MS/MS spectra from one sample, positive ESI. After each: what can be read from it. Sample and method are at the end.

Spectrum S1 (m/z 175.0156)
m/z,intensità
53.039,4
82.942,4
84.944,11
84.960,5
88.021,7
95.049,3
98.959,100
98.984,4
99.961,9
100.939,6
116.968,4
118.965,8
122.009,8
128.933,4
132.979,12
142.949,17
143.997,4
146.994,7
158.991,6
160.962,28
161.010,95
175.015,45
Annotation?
Reads as inorganic or metal-containing ion. Retention time: 12.9 min.

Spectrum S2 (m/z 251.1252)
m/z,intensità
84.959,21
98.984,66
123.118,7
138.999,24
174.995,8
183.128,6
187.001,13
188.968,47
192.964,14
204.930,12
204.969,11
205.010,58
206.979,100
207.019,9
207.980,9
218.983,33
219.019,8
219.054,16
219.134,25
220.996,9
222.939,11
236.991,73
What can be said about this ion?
Formula: undetermined. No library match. Retention time: 12.9 min.

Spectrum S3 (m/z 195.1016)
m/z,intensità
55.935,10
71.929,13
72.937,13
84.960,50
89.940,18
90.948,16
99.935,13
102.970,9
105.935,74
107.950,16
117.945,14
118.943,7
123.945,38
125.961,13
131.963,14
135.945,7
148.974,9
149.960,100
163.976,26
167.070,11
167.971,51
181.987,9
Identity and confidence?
Reads as inorganic or metal-containing ion. Retention time: 12.9 min.

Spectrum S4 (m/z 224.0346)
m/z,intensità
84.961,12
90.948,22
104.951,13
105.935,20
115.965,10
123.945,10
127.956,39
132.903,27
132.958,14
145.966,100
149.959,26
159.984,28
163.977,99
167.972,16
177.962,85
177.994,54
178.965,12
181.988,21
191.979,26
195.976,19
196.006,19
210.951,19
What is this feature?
Reads as inorganic or metal-containing ion. Retention time: 12.9 min.

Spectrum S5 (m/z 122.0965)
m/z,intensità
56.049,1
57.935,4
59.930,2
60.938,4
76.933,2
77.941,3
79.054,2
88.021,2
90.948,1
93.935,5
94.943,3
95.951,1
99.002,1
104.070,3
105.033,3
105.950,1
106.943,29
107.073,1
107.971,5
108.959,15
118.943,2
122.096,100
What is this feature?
Tentative composition C8H12N+. The call may need more than this one scan. Retention time: 12.9 min.

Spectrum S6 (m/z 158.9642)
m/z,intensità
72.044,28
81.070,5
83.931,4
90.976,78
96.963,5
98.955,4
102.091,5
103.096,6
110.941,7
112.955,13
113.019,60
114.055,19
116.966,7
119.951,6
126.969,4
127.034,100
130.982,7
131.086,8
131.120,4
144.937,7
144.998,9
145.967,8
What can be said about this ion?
Formula: undetermined. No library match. Retention time: 12.9 min.

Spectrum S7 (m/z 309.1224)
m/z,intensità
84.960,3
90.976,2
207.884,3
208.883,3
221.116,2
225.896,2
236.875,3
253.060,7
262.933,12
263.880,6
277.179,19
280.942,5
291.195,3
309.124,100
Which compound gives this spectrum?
Ion formula C14H23NaO4P+; adduct and structure open. This ion alone may not settle the call. Retention time: 12.9 min.

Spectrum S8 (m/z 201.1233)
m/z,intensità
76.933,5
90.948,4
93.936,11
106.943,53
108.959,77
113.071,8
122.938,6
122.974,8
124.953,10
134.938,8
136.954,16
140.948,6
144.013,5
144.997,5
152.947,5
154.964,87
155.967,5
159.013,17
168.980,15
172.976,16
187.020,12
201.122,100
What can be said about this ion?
Reads as inorganic or metal-containing ion. Retention time: 12.9 min.

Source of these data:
Organism or sample type: Mus musculus
Instrument: Q Exactive HF
Study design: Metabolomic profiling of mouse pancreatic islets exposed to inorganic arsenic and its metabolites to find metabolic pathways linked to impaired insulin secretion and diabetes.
Sample: material: pancreatic islets
Data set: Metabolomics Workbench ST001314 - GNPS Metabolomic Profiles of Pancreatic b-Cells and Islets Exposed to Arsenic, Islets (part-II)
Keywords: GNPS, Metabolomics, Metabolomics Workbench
